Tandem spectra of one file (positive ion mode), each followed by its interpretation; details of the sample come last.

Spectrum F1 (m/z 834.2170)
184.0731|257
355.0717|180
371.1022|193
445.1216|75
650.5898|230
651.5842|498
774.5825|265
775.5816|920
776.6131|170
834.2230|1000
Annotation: Likely siloxane background ion. This scan alone may not settle the call. RT = 7.4 min

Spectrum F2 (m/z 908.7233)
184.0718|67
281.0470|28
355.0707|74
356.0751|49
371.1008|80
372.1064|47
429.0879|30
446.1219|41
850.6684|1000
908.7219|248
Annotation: Tentative composition C51H99NNaO10+. This ion alone may not settle the call. RT = 7.9 min.
Assigned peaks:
850.6684 = C48H93NNaO9+ loss of C3H6O
908.7219 = C51H99NNaO10+ precursor

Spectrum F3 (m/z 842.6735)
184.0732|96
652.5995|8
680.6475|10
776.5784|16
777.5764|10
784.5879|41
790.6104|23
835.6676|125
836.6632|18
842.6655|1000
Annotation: Tentative composition C48H93NO8P+. RT = 7.9 min.
Assigned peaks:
184.0732 = C5H15NO4P+
784.5879 = C44H83NO8P+ loss of C4H10
790.6104 = C47H85NO6P+ loss of CH8O2
842.6655 = C48H93NO8P+ precursor

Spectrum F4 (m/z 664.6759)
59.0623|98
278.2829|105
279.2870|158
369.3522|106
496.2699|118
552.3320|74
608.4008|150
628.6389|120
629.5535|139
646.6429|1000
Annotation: Ranked ion formulas (unconfirmed): C47H86N+, score 0.11. RT = 8.7 min

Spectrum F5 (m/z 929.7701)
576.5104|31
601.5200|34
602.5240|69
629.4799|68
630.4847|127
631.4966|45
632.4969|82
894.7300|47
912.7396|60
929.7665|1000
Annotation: Tentative composition C57H102NO8+. RT = 8.9 min

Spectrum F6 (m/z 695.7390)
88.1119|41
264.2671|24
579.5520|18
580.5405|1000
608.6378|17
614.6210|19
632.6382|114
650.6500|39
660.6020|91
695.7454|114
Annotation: Likely inorganic or metal-containing ion. RT = 9.0 min

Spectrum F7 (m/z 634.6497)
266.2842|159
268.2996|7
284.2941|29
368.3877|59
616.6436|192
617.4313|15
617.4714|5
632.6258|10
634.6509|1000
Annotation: Ion formula C42H84NO2+; adduct and structure open. RT = 9.1 min.
Assigned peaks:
266.2842 = C18H36N+
284.2941 = C18H38NO+
368.3877 = C24H50NO+
634.6509 = C42H84NO2+ precursor

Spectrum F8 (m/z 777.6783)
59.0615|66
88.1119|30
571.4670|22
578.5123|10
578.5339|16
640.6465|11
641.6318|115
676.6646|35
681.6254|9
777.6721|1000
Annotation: By mass alone: 88.1119 C5H14N+, 59.0615 C2H7N2+. RT = 9.3 min

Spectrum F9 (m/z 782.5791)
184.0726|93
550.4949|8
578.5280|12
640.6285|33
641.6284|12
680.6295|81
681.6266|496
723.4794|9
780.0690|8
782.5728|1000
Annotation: Tentative composition C44H81NO8P+. RT = 9.3 min

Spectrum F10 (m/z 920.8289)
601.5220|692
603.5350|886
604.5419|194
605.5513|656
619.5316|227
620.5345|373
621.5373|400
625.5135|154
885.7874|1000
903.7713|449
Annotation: Tentative composition C57H110NO7+. RT = 9.8 min.
Assigned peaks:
603.5350 = C39H71O4+
604.5419 = C39H72O4+•
605.5513 = C39H73O4+
619.5316 = C39H71O5+
620.5345 = C39H72O5+•
885.7874 = C57H105O6+ loss of H2O + NH3

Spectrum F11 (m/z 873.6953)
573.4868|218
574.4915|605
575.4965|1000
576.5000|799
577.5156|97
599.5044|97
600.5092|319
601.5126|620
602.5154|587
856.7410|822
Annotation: Tentative composition C55H94NaO6+. RT = 10.0 min.
Assigned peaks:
575.4965 = C35H68NaO4+
601.5126 = C37H70NaO4+

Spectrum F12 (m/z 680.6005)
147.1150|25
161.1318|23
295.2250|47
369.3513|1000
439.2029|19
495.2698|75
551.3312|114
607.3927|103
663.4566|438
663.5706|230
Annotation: Tentatively CCCc1oc(CCCCCCCCC(=O)OC2CCC3(C)C(=CCC4C3CCC3(C)C(C(C)CCCC(C)C)CCC43)C2)c(C)c1C or a related isomer (C45H74O3, [M+NH4]+). Likely class: Steroids and steroid derivatives. RT = 10.1 min.
Assigned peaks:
295.2250 = C18H31O3+
369.3513 = C27H45+
663.5706 = C45H75O3+ loss of NH3

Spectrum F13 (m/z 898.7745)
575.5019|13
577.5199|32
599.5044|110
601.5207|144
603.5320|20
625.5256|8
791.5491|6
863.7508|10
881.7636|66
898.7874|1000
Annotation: Tentative composition C53H104NO9+. This spectrum alone may not be enough to confirm it. RT = 11.8 min

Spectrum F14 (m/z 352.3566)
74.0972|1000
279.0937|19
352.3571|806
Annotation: Tentative composition C23H46NO+. This scan alone may not settle the call. RT = 11.8 min.
Assigned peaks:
74.0972 = C4H12N+
352.3571 = C23H46NO+ precursor

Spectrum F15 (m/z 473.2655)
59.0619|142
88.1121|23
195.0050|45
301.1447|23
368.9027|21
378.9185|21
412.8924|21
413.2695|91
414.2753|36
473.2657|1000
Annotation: By mass alone: 88.1121 C5H14N+. RT = 12.0 min

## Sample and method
This injection: run type: pooled QC
Project: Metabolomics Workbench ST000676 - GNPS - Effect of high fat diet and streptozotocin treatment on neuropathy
